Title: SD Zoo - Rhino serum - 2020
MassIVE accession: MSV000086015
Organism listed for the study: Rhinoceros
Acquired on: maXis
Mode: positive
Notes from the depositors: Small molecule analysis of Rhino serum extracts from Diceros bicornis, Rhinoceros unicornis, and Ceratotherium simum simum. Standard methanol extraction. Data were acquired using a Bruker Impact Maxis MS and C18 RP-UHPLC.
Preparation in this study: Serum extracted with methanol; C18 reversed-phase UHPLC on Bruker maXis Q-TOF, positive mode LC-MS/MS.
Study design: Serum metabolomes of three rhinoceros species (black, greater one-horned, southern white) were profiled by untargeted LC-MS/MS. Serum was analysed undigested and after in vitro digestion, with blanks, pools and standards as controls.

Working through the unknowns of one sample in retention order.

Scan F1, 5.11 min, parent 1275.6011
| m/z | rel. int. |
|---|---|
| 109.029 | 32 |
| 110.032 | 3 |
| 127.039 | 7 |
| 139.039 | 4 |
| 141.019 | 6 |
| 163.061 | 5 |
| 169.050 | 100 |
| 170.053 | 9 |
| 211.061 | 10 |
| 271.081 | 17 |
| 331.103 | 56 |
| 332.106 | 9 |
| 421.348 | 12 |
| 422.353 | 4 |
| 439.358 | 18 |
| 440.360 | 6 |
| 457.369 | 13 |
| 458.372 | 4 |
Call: Peaks explained: 439.358 C30H47O2+, 331.103 C14H19O9+, 169.050 C8H9O4+, 109.029 C6H5O2+. Likely Soyasaponin Af, CC(=O)OCC1OC(OC2C(O)COC(OC3C(O)C(C)(C)CC4C5=CCC6C7(C)CCC(OC8OC(C(=O)O)C(O)C(O)C8OC8OC(CO)C(O)C(O)C8O)C(C)(CO)C7CCC6(C)C5(C)CCC43C)C2O)C(OC(C)=O)C(OC(C)=O)C1OC(C)=O or a close isomer (C61H94O28, [M+H]+). Class: Organooxygen compounds.
Possible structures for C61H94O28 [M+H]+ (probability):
  Soyasaponin Af, CC(=O)OCC1OC(OC2C(O)COC(OC3C(O)C(C)(C)CC4C5=CCC6C7(C)CCC(OC8OC(C(=O)O)C(O)C(O)C8OC8OC(CO)C(O)C(O)C8O)C(C)(CO)C7CCC6(C)C5(C)CCC43C)C2O)C(OC(C)=O)C(OC(C)=O)C1OC(C)=O: 0.78
  none of these: 0.22

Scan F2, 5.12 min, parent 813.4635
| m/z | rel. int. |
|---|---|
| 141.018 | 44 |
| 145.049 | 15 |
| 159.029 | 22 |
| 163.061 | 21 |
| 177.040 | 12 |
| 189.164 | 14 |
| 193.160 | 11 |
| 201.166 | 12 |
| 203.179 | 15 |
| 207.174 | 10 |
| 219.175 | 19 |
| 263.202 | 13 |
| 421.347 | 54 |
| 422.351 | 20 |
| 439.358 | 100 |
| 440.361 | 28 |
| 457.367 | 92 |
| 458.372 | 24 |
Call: [M+H]+ of C42H68O15; a weak lead is Kudzusaponin SA1, CC1(C)CC2C3=CCC4C5(C)CCC(OC6OC(C(=O)O)C(O)C(O)C6OC6OC(CO)C(O)C(O)C6O)C(C)(CO)C5CCC4(C)C3(C)CCC2(C)C(O)C1O or something close to it.
Possible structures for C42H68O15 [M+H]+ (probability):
  Kudzusaponin SA1, CC1(C)CC2C3=CCC4C5(C)CCC(OC6OC(C(=O)O)C(O)C(O)C6OC6OC(CO)C(O)C(O)C6O)C(C)(CO)C5CCC4(C)C3(C)CCC2(C)C(O)C1O: 0.35
  CC1(CO)CCC2(CO)C(O)CC3(C)C(=CCC4C5(C)CCC(OC6OC(C(=O)O)C(O)C(OC7OC(CO)C(O)C(O)C7O)C6O)C(C)(C)C5CCC43C)C2C1: 0.04
  CC1(CO)CC(O)C2(C)CCC3(C)C(=CCC4C5(C)CCC(OC6OC(C(=O)O)C(O)C(O)C6OC6OC(CO)C(O)C(O)C6O)C(C)(CO)C5CCC43C)C2C1: 0.04
  none of these: 0.57

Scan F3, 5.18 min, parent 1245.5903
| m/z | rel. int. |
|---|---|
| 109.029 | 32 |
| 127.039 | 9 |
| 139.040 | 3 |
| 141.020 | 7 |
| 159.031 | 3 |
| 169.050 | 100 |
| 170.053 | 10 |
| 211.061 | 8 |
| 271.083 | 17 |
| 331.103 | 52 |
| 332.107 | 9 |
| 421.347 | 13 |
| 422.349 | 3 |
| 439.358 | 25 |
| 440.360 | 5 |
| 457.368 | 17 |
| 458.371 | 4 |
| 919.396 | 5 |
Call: [M+H]+ of C60H92O27; a weak lead is Soyasaponin Ah, CC(=O)OCC1OC(OC2C(O)COC(OC3C(O)C(C)(C)CC4C5=CCC6C7(C)CCC(OC8OC(C(=O)O)C(O)C(O)C8OC8OCC(O)C(O)C8O)C(C)(CO)C7CCC6(C)C5(C)CCC43C)C2O)C(OC(C)=O)C(OC(C)=O)C1OC(C)=O or something close to it. Class: Prenol lipids.
Possible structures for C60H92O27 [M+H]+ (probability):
  Soyasaponin Ah, CC(=O)OCC1OC(OC2C(O)COC(OC3C(O)C(C)(C)CC4C5=CCC6C7(C)CCC(OC8OC(C(=O)O)C(O)C(O)C8OC8OCC(O)C(O)C8O)C(C)(CO)C7CCC6(C)C5(C)CCC43C)C2O)C(OC(C)=O)C(OC(C)=O)C1OC(C)=O: 0.69
  none of these: 0.31

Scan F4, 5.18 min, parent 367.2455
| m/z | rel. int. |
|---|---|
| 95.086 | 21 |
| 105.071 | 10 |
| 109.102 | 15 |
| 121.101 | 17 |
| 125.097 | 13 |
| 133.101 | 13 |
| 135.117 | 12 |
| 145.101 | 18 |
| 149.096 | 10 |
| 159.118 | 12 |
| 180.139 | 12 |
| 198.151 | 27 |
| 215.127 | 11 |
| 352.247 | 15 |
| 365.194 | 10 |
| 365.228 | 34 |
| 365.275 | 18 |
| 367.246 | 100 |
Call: Fragments with one fitting formula: 145.101 C11H13+, 135.117 C10H15+, 133.101 C10H13+, 95.086 C7H11+. No confident formula. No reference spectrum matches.

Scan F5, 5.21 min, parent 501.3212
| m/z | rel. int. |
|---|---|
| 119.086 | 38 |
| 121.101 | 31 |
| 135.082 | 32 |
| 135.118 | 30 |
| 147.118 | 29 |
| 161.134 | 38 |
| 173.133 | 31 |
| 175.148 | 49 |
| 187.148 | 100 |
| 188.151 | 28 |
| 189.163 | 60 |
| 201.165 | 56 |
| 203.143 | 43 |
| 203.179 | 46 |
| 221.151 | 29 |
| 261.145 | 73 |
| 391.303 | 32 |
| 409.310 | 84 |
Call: Likely formula C30H44O6 ([M+H]+, ion C30H45O6+).

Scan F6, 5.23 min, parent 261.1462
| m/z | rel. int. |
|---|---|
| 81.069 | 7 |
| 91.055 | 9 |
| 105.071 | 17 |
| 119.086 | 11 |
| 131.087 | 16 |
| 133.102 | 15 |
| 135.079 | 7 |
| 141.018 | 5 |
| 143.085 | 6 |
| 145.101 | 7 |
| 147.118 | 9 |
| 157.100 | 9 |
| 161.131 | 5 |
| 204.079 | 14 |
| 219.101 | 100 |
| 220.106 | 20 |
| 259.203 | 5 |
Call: Fragments with one fitting formula: 119.086 C9H11+, 91.055 C7H7+. No confident formula. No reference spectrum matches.

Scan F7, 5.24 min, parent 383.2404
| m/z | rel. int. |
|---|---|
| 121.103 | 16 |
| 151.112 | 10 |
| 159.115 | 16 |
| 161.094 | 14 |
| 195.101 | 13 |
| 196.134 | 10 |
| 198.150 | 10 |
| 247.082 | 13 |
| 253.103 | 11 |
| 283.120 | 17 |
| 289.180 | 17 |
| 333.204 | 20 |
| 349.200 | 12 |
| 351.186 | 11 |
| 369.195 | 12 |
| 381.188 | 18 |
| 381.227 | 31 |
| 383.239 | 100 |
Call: Fragments with one fitting formula: 151.112 C10H15O+. No confident formula. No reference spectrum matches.

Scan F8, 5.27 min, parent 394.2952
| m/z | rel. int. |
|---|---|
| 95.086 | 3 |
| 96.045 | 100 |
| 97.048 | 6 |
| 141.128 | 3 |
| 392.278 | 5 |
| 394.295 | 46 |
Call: The ion is C23H40NO4+. A better scan would help confirm this.

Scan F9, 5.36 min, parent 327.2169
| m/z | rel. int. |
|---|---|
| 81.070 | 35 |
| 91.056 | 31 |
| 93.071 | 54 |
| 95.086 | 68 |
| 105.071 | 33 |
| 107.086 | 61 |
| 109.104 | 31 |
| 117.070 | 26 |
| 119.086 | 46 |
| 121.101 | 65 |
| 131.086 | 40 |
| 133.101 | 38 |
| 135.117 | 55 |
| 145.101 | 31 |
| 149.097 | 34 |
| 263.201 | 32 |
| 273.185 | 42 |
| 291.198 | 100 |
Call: Neutral losses: 3 H2O to 273.185, CH2O2 + H2O to 263.201. The ion is C18H31O5+.

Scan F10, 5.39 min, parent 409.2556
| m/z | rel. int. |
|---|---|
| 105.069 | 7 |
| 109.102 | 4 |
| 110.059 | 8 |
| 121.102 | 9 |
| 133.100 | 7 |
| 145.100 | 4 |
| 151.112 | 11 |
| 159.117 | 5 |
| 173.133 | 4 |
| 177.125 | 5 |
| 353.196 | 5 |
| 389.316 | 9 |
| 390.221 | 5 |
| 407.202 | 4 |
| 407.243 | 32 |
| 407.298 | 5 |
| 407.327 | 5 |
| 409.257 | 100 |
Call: Ion formula probably C21H38NaO6+. A better scan would help confirm this.

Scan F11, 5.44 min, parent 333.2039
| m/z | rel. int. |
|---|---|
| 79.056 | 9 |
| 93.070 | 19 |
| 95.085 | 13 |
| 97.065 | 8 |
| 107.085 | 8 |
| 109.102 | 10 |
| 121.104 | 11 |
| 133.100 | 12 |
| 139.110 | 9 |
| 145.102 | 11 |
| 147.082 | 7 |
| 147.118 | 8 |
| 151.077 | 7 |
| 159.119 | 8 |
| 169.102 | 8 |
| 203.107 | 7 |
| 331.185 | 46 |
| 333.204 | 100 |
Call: Ion formula probably C18H30NaO4+. A better scan would help confirm this.

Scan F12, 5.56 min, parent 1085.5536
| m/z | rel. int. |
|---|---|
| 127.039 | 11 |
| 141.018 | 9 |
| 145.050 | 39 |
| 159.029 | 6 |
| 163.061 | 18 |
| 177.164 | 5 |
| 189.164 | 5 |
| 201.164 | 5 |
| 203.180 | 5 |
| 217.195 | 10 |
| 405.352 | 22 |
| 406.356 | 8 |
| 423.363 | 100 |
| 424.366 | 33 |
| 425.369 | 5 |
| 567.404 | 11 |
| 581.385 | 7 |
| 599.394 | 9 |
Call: Fragment formulas: 423.363 C30H47O+, 405.352 C30H45+, 145.050 C6H9O4+. Likely CC1=C(O)C(=O)CC(OC2CC(C)(C)CC3C4=CCC5C6(C)CCC(OC7OC(C(=O)O)C(O)C(O)C7OC7OC(CO)C(O)C(O)C7OC7OC(CO)C(O)C(O)C7O)C(C)(CO)C6CCC5(C)C4(C)CCC23C)O1 or a close isomer (C54H84O22, [M+H]+). Class: Prenol lipids.
Possible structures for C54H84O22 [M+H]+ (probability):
  CC1=C(O)C(=O)CC(OC2CC(C)(C)CC3C4=CCC5C6(C)CCC(OC7OC(C(=O)O)C(O)C(O)C7OC7OC(CO)C(O)C(O)C7OC7OC(CO)C(O)C(O)C7O)C(C)(CO)C6CCC5(C)C4(C)CCC23C)O1: 0.70
  CC1=C(O)C(=O)CC(OC23CCC(C)(C)CC2C2=CCC4C5(C)CCC(OC6OC(C(=O)O)C(O)C(O)C6OC6OC(CO)C(O)C(O)C6OC6OC(CO)C(O)C(O)C6O)C(C)(CO)C5CCC4(C)C2(C)CC3C)O1: 0.07
  none of these: 0.23

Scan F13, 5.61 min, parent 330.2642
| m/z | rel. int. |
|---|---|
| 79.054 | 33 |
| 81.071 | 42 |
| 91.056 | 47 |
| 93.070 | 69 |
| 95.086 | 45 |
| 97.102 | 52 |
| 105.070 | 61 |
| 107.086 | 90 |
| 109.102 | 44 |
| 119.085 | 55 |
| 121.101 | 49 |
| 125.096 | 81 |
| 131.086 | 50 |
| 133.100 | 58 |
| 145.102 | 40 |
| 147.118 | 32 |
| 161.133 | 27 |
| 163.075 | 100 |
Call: Fragment formulas: 163.075 C10H11O2+, 125.096 C8H13O+, 107.086 C8H11+, 93.070 C7H9+. Likely formula C18H32O4 ([M+NH4]+, ion C18H36NO4+).

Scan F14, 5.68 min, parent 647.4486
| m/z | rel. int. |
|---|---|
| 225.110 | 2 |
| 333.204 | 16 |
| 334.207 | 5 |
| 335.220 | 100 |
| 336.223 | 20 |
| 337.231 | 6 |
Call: Fragments: 335.220 C18H32NaO4+, 333.204 C18H30NaO4+. Ion formula probably C36H64NaO8+.

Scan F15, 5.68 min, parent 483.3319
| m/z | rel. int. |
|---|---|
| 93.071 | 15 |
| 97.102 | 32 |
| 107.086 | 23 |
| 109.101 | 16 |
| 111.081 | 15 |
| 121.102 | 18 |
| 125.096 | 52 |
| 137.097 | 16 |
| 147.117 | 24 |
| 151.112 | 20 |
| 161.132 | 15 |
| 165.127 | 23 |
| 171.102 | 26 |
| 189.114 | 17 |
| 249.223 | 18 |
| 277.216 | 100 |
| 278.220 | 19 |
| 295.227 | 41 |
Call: Ion formula probably C27H47O7+. The call may need more than this one scan.

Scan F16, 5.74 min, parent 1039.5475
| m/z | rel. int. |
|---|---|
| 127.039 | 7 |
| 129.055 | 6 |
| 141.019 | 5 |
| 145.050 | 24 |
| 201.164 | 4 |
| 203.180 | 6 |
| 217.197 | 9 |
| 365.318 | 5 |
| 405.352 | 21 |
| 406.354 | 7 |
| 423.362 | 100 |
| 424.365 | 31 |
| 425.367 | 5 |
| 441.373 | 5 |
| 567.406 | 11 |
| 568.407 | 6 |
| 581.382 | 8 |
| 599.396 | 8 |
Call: Fragment formulas: 423.362 C30H47O+, 405.352 C30H45+, 145.050 C6H9O4+. Likely 3-Rha(1-2)Ara(1-2)GluA-22-DDMP Soyasaponenol B (NMR), CC1=C(O)C(=O)CC(OC2CC(C)(C)CC3C4=CCC5C6(C)CCC(OC7OC(C(=O)O)C(O)C(O)C7OC7OCC(O)C(O)C7OC7OC(C)C(O)C(O)C7O)C(C)(CO)C6CCC5(C)C4(C)CCC23C)O1 or a close isomer (C53H82O20, [M+H]+). Class: Organooxygen compounds.
Possible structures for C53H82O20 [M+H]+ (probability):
  3-Rha(1-2)Ara(1-2)GluA-22-DDMP Soyasaponenol B (NMR), CC1=C(O)C(=O)CC(OC2CC(C)(C)CC3C4=CCC5C6(C)CCC(OC7OC(C(=O)O)C(O)C(O)C7OC7OCC(O)C(O)C7OC7OC(C)C(O)C(O)C7O)C(C)(CO)C6CCC5(C)C4(C)CCC23C)O1: 0.80
  none of these: 0.20

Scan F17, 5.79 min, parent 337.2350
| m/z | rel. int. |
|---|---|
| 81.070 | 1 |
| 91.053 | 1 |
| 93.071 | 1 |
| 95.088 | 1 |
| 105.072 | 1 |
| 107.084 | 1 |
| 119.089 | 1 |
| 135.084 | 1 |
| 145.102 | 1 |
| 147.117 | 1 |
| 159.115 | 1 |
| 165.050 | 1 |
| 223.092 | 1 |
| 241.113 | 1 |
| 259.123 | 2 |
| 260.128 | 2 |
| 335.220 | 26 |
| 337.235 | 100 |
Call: Fragment formulas: 147.117 C11H15+, 145.102 C11H13+, 81.070 C6H9+. Ion formula probably C18H34NaO4+.

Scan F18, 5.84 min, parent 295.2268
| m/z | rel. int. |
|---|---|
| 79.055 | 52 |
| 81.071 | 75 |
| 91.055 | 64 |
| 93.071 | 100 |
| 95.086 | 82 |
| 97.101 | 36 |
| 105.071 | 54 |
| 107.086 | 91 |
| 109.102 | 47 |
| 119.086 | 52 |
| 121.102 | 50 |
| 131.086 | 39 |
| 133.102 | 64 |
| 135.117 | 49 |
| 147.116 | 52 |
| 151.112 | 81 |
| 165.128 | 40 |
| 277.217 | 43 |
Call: Neutral losses: H2O to 277.217. Assigned ions: 107.086 C8H11+, 93.071 C7H9+. Likely formula C18H30O3 ([M+H]+, ion C18H31O3+). Class: Fatty Acyls.

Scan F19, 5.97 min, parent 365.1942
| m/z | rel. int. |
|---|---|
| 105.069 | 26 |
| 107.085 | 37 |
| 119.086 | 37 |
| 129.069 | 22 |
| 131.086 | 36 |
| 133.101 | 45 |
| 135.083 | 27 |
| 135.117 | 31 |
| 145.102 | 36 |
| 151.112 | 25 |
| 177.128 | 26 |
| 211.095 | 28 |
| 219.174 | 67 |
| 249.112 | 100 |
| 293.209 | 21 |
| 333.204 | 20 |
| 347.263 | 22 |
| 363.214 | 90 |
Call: Fragments with one fitting formula: 135.117 C10H15+, 133.101 C10H13+, 131.086 C10H11+, 119.086 C9H11+, 107.085 C8H11+. No confident formula. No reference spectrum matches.

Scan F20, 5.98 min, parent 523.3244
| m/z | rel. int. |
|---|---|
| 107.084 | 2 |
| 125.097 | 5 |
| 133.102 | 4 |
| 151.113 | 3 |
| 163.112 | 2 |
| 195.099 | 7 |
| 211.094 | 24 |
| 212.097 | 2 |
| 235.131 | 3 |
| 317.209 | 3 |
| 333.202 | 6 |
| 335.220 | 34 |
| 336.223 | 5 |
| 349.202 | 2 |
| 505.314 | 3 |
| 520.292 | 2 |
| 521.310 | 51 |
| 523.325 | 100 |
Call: Fragment formulas: 335.220 C18H32NaO4+, 211.094 C9H16NaO4+, 125.097 C8H13O+. Likely formula C27H48O8 ([M+Na]+, ion C27H48NaO8+).

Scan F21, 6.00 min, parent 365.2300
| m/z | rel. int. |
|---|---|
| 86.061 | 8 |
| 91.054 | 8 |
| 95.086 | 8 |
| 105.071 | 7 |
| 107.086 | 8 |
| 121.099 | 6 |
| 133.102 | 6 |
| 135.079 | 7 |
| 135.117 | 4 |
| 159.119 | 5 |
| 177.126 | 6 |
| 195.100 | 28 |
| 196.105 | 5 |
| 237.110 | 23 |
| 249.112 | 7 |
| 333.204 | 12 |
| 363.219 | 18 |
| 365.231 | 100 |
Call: Neutral losses: CH4O to 333.204. Fragments with one fitting formula: 135.117 C10H15+, 107.086 C8H11+, 95.086 C7H11+, 91.054 C7H7+, 86.061 C4H8NO+. No confident formula. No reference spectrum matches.

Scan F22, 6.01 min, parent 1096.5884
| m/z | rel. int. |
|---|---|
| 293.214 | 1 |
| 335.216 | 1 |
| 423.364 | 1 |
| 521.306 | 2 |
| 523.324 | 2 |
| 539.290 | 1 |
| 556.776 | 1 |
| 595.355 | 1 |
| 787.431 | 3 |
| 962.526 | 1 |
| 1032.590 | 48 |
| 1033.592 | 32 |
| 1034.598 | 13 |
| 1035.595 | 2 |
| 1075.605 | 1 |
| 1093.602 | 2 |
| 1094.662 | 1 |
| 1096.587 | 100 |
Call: [M+Na]+ of C56H83N9O10S; a weak lead is CCC(C)C1N=C(O)C(CC(C)C)N=C(O)C(CC[S+](C)[O-])N=C(O)C(C(C)CC)N=C(O)C(C(C)C)N=C(O)C(Cc2ccccc2)N=C(O)C(Cc2ccccc2)N=C(O)C2CCCN2C(=O)C2CCCN2C1=O or something close to it.
Possible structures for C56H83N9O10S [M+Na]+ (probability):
  CCC(C)C1N=C(O)C(CC(C)C)N=C(O)C(CC[S+](C)[O-])N=C(O)C(C(C)CC)N=C(O)C(C(C)C)N=C(O)C(Cc2ccccc2)N=C(O)C(Cc2ccccc2)N=C(O)C2CCCN2C(=O)C2CCCN2C1=O: 0.26
  Cyclolinopeptide C, CCC(C)C1NC(=O)C(CC[S+](C)[O-])NC(=O)C(C(C)CC)NC(=O)C(C(C)C)NC(=O)C(Cc2ccccc2)NC(=O)C(Cc2ccccc2)NC(=O)C2CCCN2C(=O)C2CCCN2C(=O)C(C(C)CC)NC1=O: 0.14
  none of these: 0.60

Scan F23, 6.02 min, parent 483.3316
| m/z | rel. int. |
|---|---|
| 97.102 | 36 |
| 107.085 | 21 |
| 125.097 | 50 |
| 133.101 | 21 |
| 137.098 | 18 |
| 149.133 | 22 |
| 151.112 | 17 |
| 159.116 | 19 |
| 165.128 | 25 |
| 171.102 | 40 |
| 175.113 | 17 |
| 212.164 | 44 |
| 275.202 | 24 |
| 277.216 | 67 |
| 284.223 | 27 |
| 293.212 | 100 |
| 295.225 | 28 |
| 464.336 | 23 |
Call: Ion formula probably C27H47O7+. The call may need more than this one scan.

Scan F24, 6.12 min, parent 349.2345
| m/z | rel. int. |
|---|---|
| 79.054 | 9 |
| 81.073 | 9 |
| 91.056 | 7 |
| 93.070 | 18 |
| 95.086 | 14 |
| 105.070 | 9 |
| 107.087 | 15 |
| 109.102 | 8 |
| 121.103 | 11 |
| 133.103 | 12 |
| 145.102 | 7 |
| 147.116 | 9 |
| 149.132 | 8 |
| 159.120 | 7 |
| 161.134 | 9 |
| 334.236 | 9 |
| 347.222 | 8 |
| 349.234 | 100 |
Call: Fragments with one fitting formula: 105.070 C8H9+, 95.086 C7H11+, 79.054 C6H7+. No confident formula. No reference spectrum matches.

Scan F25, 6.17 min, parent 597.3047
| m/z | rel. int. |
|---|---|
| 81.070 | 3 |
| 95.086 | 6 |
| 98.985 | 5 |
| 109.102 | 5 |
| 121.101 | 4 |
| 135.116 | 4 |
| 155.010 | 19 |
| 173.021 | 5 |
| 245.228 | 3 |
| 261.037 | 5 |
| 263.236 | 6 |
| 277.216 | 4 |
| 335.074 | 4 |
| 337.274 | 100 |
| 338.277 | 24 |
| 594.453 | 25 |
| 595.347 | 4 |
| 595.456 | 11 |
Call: Assigned ions: 337.274 C21H37O3+, 155.010 C3H8O5P+. A weak lead: LPI 18:2, C27H49O12P, [M+H]+.
